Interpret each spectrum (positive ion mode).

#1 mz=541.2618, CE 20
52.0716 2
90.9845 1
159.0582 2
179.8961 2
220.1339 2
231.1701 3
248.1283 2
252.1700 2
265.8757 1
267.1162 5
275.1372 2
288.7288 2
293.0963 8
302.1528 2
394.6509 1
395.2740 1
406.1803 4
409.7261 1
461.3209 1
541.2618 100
Best ion formula, uncertain: C22H46KO12+. Another ion of the same compound would help confirm this.

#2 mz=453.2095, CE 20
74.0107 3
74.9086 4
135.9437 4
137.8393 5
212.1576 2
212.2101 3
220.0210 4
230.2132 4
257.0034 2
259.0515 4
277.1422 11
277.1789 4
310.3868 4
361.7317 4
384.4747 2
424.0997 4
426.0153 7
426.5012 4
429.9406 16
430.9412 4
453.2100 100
Best ion formula, uncertain: C18H38KO10+. Another ion of the same compound would help confirm this.

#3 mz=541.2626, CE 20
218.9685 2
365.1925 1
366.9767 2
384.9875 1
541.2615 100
Best ion formula, uncertain: C22H46KO12+. Another ion of the same compound would help confirm this.

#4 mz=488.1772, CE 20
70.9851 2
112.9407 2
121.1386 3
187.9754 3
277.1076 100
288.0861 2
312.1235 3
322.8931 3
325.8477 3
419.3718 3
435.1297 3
Best ion formula, uncertain: C21H30NO12+. (p = 0.57).

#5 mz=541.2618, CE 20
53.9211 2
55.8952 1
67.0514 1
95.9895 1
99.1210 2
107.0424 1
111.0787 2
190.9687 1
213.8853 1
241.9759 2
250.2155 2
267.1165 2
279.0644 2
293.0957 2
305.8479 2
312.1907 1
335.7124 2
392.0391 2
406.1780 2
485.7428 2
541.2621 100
Best ion formula, uncertain: C22H46KO12+. Another ion of the same compound would help confirm this.

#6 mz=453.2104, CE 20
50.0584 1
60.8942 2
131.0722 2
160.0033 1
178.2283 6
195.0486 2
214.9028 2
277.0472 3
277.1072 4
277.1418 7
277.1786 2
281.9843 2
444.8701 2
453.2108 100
Best ion formula, uncertain: C18H38KO10+. Another ion of the same compound would help confirm this.

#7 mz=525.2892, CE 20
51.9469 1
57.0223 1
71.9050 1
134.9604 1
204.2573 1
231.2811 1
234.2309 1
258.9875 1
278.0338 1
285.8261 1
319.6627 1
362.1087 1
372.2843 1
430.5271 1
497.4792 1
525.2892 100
Best ion formula, uncertain: C22H46NaO12+. Another ion of the same compound would help confirm this.

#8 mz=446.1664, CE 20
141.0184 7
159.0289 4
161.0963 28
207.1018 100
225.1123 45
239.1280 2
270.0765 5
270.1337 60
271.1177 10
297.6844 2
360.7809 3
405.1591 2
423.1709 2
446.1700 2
Best ion formula, uncertain: C19H28NO11+. (p = 0.81).

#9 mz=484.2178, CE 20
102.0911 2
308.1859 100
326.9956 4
Ion C23H34NO10+, likely [M+H]+ of C23H33NO10; structure open. A better scan would help confirm this. (p = 0.90).
Candidates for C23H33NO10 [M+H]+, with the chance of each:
- COc1cc(CCCCC(=O)N2CCC(O)CC2)ccc1OC1OC(C(=O)O)C(O)C(O)C1O (in silico) 0.10
- something else 0.90

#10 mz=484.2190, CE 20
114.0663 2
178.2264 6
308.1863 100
Ion C23H34NO10+, likely [M+H]+ of C23H33NO10; structure open. A better scan would help confirm this. (p = 0.90).
Candidates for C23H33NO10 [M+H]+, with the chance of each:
- COc1cc(CCCCC(=O)N2CCC(O)CC2)ccc1OC1OC(C(=O)O)C(O)C(O)C1O (in silico) 0.10
- something else 0.90

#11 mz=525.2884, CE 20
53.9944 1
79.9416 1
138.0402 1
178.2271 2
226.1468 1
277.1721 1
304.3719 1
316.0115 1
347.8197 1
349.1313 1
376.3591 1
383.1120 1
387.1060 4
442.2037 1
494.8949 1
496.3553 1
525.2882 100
Best ion formula, uncertain: C22H46NaO12+. Another ion of the same compound would help confirm this.

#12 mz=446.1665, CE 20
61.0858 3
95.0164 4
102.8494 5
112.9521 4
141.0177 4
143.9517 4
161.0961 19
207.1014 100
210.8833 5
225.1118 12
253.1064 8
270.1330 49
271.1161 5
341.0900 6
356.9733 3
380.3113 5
Ion C19H28NO11+, likely [M+NH4]+ of C19H24O11; structure open. (p = 0.79).

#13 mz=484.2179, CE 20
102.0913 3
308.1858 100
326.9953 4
Ion C23H34NO10+, likely [M+H]+ of C23H33NO10; structure open. A better scan would help confirm this. (p = 0.90).
Candidates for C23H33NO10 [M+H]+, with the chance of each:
- COc1cc(CCCCC(=O)N2CCC(O)CC2)ccc1OC1OC(C(=O)O)C(O)C(O)C1O (in silico) 0.10
- something else 0.90

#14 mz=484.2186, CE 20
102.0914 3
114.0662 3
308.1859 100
Ion C23H34NO10+, likely [M+H]+ of C23H33NO10; structure open. A better scan would help confirm this. (p = 0.90).
Candidates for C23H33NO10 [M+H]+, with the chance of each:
- COc1cc(CCCCC(=O)N2CCC(O)CC2)ccc1OC1OC(C(=O)O)C(O)C(O)C1O (in silico) 0.10
- something else 0.90

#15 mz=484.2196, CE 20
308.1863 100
Ion C23H34NO10+, likely [M+H]+ of C23H33NO10; structure open. A better scan would help confirm this. (p = 0.89).
Candidates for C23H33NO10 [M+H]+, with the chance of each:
- COc1cc(CCCCC(=O)N2CCC(O)CC2)ccc1OC1OC(C(=O)O)C(O)C(O)C1O (in silico) 0.10
- something else 0.90

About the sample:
Source given for the study: Homo sapiens
Project: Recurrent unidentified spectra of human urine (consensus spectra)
